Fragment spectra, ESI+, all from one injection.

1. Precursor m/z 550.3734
- 79.0544 (4) C6H7+
- 81.0701 (5) C6H9+
- 91.0542 (5) C7H7+
- 93.0698 (5) C7H9+
- 95.0854 (4) C7H11+
- 104.1069 (13) C5H14NO+
- 105.0699 (4) C8H9+
- 107.0855 (4) C8H11+
- 119.0854 (3) C9H11+
- 131.0854 (3) C10H11+
- 133.1012 (3) C10H13+
- 145.1015 (3) C11H13+
- 192.1230 (11) C8H18NO4+
- 550.3743 (100) precursor
Ion formula probably C31H52NO7+. RT 610 s.

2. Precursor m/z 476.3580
- 81.0700 (3) C6H9+
- 85.1013 (2) C6H13+
- 95.0853 (4) C7H11+
- 104.1069 (20) C5H14NO+
- 109.1013 (3) C8H13+
- 112.1122 (6) C7H14N+
- 123.1167 (2) C9H15+
- 132.1019 (3) C6H14NO2+
- 192.1230 (8) C8H18NO4+
- 285.2429 (5) C17H33O3+
- 313.2740 (4) C19H37O3+
- 415.2224 (4)
- 433.2327 (13)
- 476.3583 (100) precursor
Ion formula probably C25H50NO7+. This scan alone may not settle the call. RT 612 s.
Candidates for C25H49NO7 [M+H]+, with the chance of each: CCCCCCCCCCCCCCC(=O)OCC(O)COC(OCC[N+](C)(C)C)C(=O)[O-]: 17% | other: 83%

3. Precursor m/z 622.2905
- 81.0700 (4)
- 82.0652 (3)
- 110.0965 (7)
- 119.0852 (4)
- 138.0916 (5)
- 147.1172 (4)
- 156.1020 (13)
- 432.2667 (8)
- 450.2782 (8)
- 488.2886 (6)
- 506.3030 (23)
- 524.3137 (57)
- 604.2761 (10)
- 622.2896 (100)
Precursor loses H3PO4 to 524.3137. Small ions: 156.1020 C8H14NO2+, 147.1172 C11H15+, 138.0916 C8H12NO+, 119.0852 C9H11+, 110.0965 C7H12N+, 82.0652 C5H8N+, 81.0700 C6H9+. RT 613 s.

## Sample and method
Source given for the study: environmental samples
Acquired on: Q Exactive
Extract: solid phase extraction (PPL), methanol
Material: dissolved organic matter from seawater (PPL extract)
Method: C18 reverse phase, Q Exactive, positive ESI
Project: Lab ETNP 2017 and 2018
Repository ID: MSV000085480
